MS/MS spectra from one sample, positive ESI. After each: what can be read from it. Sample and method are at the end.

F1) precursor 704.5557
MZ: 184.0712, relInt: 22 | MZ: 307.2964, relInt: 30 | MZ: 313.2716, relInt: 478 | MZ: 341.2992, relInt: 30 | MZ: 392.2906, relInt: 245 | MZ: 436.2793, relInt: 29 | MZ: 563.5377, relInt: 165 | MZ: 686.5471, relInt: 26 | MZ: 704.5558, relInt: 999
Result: The ion is C39H79NO7P+. A better scan would help confirm this. It comes off at 7.8 min.

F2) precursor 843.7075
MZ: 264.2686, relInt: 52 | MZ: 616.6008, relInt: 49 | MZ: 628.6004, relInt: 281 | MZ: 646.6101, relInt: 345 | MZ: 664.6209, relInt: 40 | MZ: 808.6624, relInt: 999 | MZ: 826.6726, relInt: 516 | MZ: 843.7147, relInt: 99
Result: Probably HexCer 42:2;O3, C48H91NO9, as [M+NH4]+. A better scan would help confirm this. Confidence 0.82. It comes off at 7.9 min.
Annotated peaks: 264.2686 C18H34N+; 616.6008 C41H78NO2+; 646.6101 C42H80NO3+; 664.6209 C42H82NO4+; 808.6624 C48H90NO8+ loss of H2O + NH3; 826.6726 C48H92NO9+ loss of NH3

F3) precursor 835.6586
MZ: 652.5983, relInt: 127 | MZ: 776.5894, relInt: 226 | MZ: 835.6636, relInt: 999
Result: Probably SM 42:2;O2, C47H93N2O6P, as [M+Na]+. A better scan would help confirm this. Confidence 0.75. It comes off at 8.0 min.
Annotated peaks: 776.5894 C44H84NNaO6P+ loss of C3H9N; 835.6636 C47H93N2NaO6P+ (precursor)

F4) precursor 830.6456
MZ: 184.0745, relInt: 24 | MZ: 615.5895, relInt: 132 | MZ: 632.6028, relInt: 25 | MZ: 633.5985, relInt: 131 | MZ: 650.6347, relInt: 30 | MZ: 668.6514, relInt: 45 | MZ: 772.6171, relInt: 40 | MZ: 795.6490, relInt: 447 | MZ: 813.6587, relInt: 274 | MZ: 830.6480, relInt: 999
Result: The ion is C48H89NNaO8+. This ion alone may not settle the call. It comes off at 7.6 min.

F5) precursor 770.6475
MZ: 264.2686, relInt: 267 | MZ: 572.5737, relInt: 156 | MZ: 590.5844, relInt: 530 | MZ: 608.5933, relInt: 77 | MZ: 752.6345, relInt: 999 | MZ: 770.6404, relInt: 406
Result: The ion is C45H88NO8+. It comes off at 7.7 min.

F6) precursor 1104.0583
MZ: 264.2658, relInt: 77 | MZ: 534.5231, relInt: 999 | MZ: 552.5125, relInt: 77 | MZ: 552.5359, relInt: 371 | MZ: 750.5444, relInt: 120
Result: Tentative composition C70H139N2O6+. Some main peaks are unassigned, so the spectrum may be mixed. It comes off at 7.3 min.

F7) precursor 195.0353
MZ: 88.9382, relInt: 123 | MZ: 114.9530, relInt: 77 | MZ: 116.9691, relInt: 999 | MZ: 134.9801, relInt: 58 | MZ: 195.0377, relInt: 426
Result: Likely inorganic or metal-containing ion. Confidence 0.80. It comes off at 7.2 min.

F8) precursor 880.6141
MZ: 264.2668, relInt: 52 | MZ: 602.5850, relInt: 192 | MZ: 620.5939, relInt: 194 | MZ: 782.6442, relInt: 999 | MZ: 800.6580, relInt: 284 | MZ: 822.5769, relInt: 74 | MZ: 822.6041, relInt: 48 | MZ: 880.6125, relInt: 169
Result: The ion is C46H90NO12S+. It comes off at 6.6 min.

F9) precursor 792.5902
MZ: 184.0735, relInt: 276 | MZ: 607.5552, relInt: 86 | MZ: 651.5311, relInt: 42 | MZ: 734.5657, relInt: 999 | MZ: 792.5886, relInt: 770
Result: Probably PC O-38:6, C46H82NO7P, as [M+H]+. Confidence 0.89. It comes off at 6.7 min.
Annotated peaks: 184.0735 C5H15NO4P+; 734.5657 C44H79O6P+•; 792.5886 C46H83NO7P+ (precursor)

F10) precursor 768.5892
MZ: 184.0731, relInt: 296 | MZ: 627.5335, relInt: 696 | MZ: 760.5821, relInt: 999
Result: Tentative composition C44H83NO7P+. It comes off at 6.8 min.

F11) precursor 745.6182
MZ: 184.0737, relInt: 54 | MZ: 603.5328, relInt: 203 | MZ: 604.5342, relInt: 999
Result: Tentatively the lipid PE-Cer 40:1;O2 (C42H85N2O6P, [M+H]+). Confidence 0.57. It comes off at 7.1 min.
Annotated peaks: 184.0737 C5H15NO4P+

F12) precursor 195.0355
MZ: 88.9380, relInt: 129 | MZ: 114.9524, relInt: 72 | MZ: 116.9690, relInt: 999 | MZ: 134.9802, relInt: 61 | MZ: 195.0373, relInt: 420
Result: Likely inorganic or metal-containing ion. Confidence 0.80. It comes off at 7.7 min.

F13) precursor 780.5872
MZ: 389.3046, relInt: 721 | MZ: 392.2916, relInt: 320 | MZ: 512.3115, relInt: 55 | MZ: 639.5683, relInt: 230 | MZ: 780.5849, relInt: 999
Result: Tentatively the lipid PE O-40:5 (C45H82NO7P, [M+H]+). Confidence 0.52. It comes off at 7.8 min.
Annotated peaks: 389.3046 C25H41O3+; 392.2916 C20H43NO4P+; 512.3115 C27H47NO6P+; 639.5683 C43H75O3+; 780.5849 C45H83NO7P+ (precursor)

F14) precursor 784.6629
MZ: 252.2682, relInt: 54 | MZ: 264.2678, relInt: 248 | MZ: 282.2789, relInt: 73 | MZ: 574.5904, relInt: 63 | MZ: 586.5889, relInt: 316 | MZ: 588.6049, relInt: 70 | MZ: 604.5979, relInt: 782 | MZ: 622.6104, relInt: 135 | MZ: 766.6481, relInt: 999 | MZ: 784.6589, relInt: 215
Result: The ion is C46H90NO8+. Class: Sphingolipids. Confidence 1.00. It comes off at 7.9 min.
Annotated peaks: 252.2682 C17H34N+; 264.2678 C18H34N+; 282.2789 C18H36NO+; 574.5904 C39H76NO+; 586.5889 C40H76NO+; 588.6049 C40H78NO+; 604.5979 C44H76+•; 622.6104 C40H80NO3+; 784.6589 C46H90NO8+ (precursor)

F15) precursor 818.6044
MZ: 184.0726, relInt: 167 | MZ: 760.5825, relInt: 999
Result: Tentatively the lipid PC O-40:7 (C48H84NO7P, [M+H]+). Confidence 0.70. It comes off at 6.8 min.
Annotated peaks: 184.0726 C5H15NO4P+; 760.5825 C46H81O6P+•

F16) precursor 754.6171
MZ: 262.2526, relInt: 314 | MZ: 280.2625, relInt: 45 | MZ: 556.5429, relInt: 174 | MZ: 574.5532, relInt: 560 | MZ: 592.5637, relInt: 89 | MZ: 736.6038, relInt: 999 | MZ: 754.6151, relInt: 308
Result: The ion is C44H84NO8+. Class: Sphingolipids. Confidence 1.00. It comes off at 7.0 min.
Annotated peaks: 262.2526 C18H32N+; 280.2625 C18H34NO+; 574.5532 C38H72NO2+; 592.5637 C38H74NO3+; 754.6151 C44H84NO8+ (precursor)

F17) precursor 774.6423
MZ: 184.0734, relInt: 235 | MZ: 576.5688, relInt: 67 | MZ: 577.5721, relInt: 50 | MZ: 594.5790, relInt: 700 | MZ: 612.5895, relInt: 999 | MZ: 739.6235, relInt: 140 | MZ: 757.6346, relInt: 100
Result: Probably HexCer 38:0;O3, C44H87NO9, as [M+H]+. Confidence 0.73. It comes off at 7.4 min.
Annotated peaks: 184.0734 C9H12O4+•; 576.5688 C38H74NO2+; 577.5721 C42H73+; 594.5790 C38H76NO3+; 612.5895 C38H78NO4+

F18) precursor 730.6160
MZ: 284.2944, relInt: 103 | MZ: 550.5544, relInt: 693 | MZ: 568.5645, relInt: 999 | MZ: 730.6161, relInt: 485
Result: Probably HexCer 36:0;O2, C42H83NO8, as [M+H]+. Confidence 0.81. It comes off at 7.1 min.
Annotated peaks: 284.2944 C18H38NO+; 550.5544 C36H72NO2+; 568.5645 C36H74NO3+; 730.6161 C42H84NO8+ (precursor)

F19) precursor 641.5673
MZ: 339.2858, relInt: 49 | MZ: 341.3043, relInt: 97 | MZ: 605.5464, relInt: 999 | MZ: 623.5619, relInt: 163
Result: Tentative composition C39H77O6+. This ion alone may not settle the call. It comes off at 7.1 min.

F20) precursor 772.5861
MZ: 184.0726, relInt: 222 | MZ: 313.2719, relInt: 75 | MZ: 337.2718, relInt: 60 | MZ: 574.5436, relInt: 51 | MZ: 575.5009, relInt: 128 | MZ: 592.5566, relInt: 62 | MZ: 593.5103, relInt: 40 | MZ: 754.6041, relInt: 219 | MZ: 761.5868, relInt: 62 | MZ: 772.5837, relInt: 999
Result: Tentative composition C43H83NO8P+. Class: Glycerophospholipids. Confidence 0.59. It comes off at 6.8 min.
Annotated peaks: 184.0726 C5H15NO4P+; 337.2718 C21H37O3+; 574.5436 C34H72NO5+; 575.5009 C37H67O4+; 772.5837 C43H83NO8P+ (precursor)

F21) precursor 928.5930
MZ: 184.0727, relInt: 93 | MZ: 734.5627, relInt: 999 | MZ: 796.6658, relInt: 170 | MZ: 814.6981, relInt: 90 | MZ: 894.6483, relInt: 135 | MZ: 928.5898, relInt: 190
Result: Probably SHexCer 42:2;O2, C48H91NO11S, as [M+K]+. This ion alone may not settle the call. Confidence 0.85. It comes off at 6.8 min.
Annotated peaks: 184.0727 C7H15KNO2+; 734.5627 C40H80NO8S+; 796.6658 C47H90NO8+; 928.5898 C48H91KNO11S+ (precursor)

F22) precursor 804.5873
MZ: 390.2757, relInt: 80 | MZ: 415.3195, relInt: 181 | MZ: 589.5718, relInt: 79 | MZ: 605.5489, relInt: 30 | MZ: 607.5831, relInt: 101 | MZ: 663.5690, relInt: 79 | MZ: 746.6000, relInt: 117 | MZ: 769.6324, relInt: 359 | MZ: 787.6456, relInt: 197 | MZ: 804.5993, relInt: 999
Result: The ion is C47H83NO7P+. It comes off at 7.5 min.

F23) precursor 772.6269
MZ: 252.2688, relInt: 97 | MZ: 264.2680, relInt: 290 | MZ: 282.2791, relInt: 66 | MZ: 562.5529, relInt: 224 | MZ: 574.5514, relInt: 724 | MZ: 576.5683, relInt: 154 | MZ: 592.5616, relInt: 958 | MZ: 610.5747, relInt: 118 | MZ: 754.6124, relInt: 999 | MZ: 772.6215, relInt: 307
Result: The ion is C44H86NO9+. Class: Fatty Acyls. Confidence 1.00. It comes off at 7.3 min.
Annotated peaks: 252.2688 C17H34N+; 264.2680 C18H34N+; 282.2791 C18H36NO+; 562.5529 C37H72NO2+; 574.5514 C42H70+•; 576.5683 C38H74NO2+; 592.5616 C42H72O+•; 610.5747 C38H76NO4+; 772.6215 C44H86NO9+ (precursor)

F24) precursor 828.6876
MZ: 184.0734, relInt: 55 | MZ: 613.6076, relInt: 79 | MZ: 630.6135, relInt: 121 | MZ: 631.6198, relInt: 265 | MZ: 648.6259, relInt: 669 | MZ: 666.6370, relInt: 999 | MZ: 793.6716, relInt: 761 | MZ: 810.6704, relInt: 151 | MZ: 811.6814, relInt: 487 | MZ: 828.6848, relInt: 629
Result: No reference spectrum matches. Formula: undetermined. Losses from the precursor: C6H10O5 to 666.6370, C6H12O6 to 648.6259. It comes off at 8.0 min.

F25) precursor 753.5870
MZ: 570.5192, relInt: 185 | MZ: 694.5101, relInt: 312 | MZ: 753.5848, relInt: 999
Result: The ion is C41H83N2NaO6P+. This ion alone may not settle the call. It comes off at 6.7 min.

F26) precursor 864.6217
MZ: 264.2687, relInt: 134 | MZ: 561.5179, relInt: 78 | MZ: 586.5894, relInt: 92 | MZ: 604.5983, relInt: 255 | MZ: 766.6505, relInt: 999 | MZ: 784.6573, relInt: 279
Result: Tentative composition C46H90NO11S+. A better scan would help confirm this. It comes off at 6.8 min.

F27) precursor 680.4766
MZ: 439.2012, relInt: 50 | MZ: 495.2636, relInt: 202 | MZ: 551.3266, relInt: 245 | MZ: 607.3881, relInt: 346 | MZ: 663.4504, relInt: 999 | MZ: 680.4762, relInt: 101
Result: [M+NH4]+ of C42H63O4P, probably Tris(2,4-di-tert-butylphenyl)phosphate, CC(C)(C)c1ccc(OP(=O)(Oc2ccc(C(C)(C)C)cc2C(C)(C)C)Oc2ccc(C(C)(C)C)cc2C(C)(C)C)c(C(C)(C)C)c1. Confidence 0.73. It comes off at 7.7 min.
Candidates for C42H63O4P [M+NH4]+, with the chance of each: Tris(2,4-di-tert-butylphenyl)phosphate, CC(C)(C)c1ccc(OP(=O)(Oc2ccc(C(C)(C)C)cc2C(C)(C)C)Oc2ccc(C(C)(C)C)cc2C(C)(C)C)c(C(C)(C)C)c1 0.73; tris(3,5-ditert-butylphenyl) phosphate, CC(C)(C)c1cc(OP(=O)(Oc2cc(C(C)(C)C)cc(C(C)(C)C)c2)Oc2cc(C(C)(C)C)cc(C(C)(C)C)c2)cc(C(C)(C)C)c1 0.04; other 0.23
Annotated peaks: 439.2012 C26H32O4P+; 495.2636 C30H40O4P+; 551.3266 C34H48O4P+; 607.3881 C38H56O4P+ loss of C4H11N; 663.4504 C42H64O4P+ loss of NH3; 680.4762 C42H67NO4P+ (precursor)

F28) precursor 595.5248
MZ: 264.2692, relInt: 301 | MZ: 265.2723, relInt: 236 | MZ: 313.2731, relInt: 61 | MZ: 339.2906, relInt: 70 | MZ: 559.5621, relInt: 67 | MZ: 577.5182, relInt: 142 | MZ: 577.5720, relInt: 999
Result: Tentative composition C37H71O5+. Some main peaks are unassigned, so the spectrum may be mixed. It comes off at 8.1 min.

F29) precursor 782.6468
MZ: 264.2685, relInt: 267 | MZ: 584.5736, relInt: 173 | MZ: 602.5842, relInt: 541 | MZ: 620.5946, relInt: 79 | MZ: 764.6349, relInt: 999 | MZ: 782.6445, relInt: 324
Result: The ion is C46H88NO8+. It comes off at 7.4 min.

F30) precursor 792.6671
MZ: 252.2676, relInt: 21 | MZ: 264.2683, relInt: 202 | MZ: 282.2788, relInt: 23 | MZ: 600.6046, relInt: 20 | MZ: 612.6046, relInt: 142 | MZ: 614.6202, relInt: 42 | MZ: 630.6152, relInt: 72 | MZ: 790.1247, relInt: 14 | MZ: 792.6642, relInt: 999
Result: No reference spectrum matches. Formula: undetermined. Losses from the precursor: C6H10O5 to 630.6152, C6H12O6 to 612.6046. It comes off at 7.9 min.

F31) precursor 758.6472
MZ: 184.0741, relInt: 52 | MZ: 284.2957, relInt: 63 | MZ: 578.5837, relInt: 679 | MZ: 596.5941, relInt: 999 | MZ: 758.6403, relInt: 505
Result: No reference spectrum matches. Formula: undetermined. Losses from the precursor: C6H10O5 to 596.5941, C6H12O6 to 578.5837. It comes off at 7.6 min.

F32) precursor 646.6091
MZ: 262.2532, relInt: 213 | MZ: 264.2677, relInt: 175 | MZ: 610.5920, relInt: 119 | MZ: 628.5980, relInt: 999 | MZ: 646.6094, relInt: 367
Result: The ion is C42H80NO3+. It comes off at 7.6 min.

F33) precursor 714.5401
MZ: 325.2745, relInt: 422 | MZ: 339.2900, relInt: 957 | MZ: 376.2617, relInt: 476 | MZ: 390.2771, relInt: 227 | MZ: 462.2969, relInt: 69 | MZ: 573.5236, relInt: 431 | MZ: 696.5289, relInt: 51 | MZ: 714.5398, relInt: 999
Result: Tentative composition C40H77NO7P+. It comes off at 7.0 min.
Annotated peaks: 325.2745 C20H37O3+; 339.2900 C21H39O3+; 462.2969 C23H45NO6P+; 573.5236 C38H69O3+; 696.5289 C40H75NO6P+ loss of H2O; 714.5398 C40H77NO7P+ (precursor)

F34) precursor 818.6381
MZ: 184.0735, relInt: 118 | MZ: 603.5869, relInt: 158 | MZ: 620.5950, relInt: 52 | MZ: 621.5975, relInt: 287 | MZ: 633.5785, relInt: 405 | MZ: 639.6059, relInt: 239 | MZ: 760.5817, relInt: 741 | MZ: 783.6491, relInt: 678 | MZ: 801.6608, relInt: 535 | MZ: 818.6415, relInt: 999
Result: The ion is C47H90NNaO6P+. This ion alone may not settle the call. It comes off at 7.7 min.

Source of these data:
Species: Mus musculus
Sample: treatment: control diet; genotype: wild type; time: 36 weeks of age; material: sciatic nerve; method: QTOF positive mode; strain: BTBR
Project: Metabolomics Workbench ST000780 - GNPS - High fat diet and sciatic nerves functions
Accession: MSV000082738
